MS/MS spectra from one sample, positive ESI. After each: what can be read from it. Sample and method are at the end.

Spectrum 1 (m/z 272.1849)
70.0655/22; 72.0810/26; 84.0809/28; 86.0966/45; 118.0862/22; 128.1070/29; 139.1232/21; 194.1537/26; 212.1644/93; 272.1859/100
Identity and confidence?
Ion formula probably C14H26NO4+. tR 2.2 min.
Peaks:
- 272.1859 precursor
- 212.1644 C12H22NO2+ (loss of C2H4O2)
- 194.1537 C12H20NO+ (loss of C2H6O3)
- 128.1070 C7H14NO+
- 118.0862 C5H12NO2+
- 86.0966 C5H12N+
- 84.0809 C5H10N+
- 72.0810 C4H10N+
- 70.0655 C4H8N+

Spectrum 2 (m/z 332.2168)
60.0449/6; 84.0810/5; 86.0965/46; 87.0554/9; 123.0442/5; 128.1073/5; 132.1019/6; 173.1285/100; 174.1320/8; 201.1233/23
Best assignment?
Tentatively Ser-Ile-Leu, CCC(C)C(NC(=O)C(N)CO)C(=O)NC(CC(C)C)C(=O)O or a related isomer (C15H29N3O5, [M+H]+). tR 2.2 min.
Candidates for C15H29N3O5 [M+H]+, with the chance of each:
- Ser-Ile-Ile, CCC(C)C(NC(=O)C(NC(=O)C(N)CO)C(C)CC)C(=O)O, p=0.16
- Ser-Ile-Leu, CCC(C)C(NC(=O)C(N)CO)C(=O)NC(CC(C)C)C(=O)O, p=0.10
- Ser-Leu-Leu, CC(C)CC(NC(=O)C(CC(C)C)NC(=O)C(N)CO)C(=O)O, p=0.04
- Ser-Leu-Ile, CCC(C)C(NC(=O)C(CC(C)C)NC(=O)C(N)CO)C(=O)O, p=0.04
- not listed, p=0.66
Peaks:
- 201.1233 C9H17N2O3+
- 173.1285 C8H17N2O2+
- 132.1019 C6H14NO2+
- 128.1073 C7H14NO+
- 123.0442 C7H7O2+
- 87.0554 C3H7N2O+
- 86.0965 C5H12N+
- 84.0810 C5H10N+
- 60.0449 C2H6NO+

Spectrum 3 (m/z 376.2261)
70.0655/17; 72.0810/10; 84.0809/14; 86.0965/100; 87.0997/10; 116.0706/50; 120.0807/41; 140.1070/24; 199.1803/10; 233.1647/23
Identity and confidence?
Tentatively Leu-Ile-Met, CCC(C)C(NC(=O)C(N)CC(C)C)C(=O)NC(CCSC)C(=O)O or a related isomer (C17H33N3O4S, [M+H]+). tR 2.2 min.
Peaks:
- 233.1647 C14H21N2O+
- 199.1803 C11H23N2O+
- 140.1070 C8H14NO+
- 120.0807 C8H10N+
- 116.0706 C5H10NO2+
- 86.0965 C5H12N+
- 84.0809 C5H10N+
- 72.0810 C4H10N+
- 70.0655 C4H8N+

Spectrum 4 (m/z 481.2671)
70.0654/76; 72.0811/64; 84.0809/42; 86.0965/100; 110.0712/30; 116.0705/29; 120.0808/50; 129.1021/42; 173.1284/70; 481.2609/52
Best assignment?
By mass alone: 120.0808 C8H10N+, 116.0705 C5H10NO2+, 86.0965 C5H12N+, 84.0809 C5H10N+, 72.0811 C4H10N+, 70.0654 C4H8N+. tR 2.3 min.

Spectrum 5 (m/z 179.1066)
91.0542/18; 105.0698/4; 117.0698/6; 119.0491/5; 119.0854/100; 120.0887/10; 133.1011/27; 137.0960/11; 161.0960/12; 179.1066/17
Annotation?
C11H15O2+; most likely C11H14O2 as [M+H]+. No structure assigned. tR 2.3 min.
Peaks:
- 179.1066 precursor
- 161.0960 C11H13O+ (loss of H2O)
- 137.0960 C9H13O+ (loss of C2H2O)
- 133.1011 C10H13+ (loss of CH2O2)
- 119.0854 C9H11+ (loss of C2H4O2)
- 119.0491 C8H7O+ (loss of C3H8O)
- 117.0698 C9H9+ (loss of C2H6O2)
- 105.0698 C8H9+ (loss of C3H6O2)
- 91.0542 C7H7+ (loss of C4H8O2)

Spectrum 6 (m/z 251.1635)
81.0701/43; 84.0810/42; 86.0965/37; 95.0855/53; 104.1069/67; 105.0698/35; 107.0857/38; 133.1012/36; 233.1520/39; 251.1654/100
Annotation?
Mass differences fit H2O to 233.1520. By mass alone: 133.1012 C10H13+, 107.0857 C8H11+, 105.0698 C8H9+, 104.1069 C5H14NO+, 95.0855 C7H11+, 86.0965 C5H12N+, 84.0810 C5H10N+, 81.0701 C6H9+. tR 2.3 min.

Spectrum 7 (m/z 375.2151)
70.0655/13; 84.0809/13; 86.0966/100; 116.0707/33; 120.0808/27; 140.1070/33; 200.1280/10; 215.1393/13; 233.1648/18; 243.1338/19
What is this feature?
By mass alone: 120.0808 C8H10N+, 116.0707 C5H10NO2+, 86.0966 C5H12N+, 84.0809 C5H10N+, 70.0655 C4H8N+. tR 2.3 min.

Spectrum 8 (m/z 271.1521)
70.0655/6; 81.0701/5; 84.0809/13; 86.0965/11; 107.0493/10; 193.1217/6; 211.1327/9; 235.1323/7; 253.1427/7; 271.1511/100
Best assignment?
Formula candidates: C8H24N4O4P+ (score 0.44, explains 92%). Mass differences fit H2O to 253.1427, 2 H2O to 235.1323. By mass alone: 86.0965 C5H12N+, 84.0809 C5H10N+, 81.0701 C6H9+, 70.0655 C4H8N+. tR 2.3 min.

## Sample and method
Source: Mus musculus
Mass spectrometer: Q Exactive
Preparation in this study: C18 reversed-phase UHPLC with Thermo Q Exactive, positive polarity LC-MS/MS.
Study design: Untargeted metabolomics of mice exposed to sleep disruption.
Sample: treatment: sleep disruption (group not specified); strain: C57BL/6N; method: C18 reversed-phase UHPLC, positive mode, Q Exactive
Study: ONR MouseStudy
Keywords: Sleep disruption
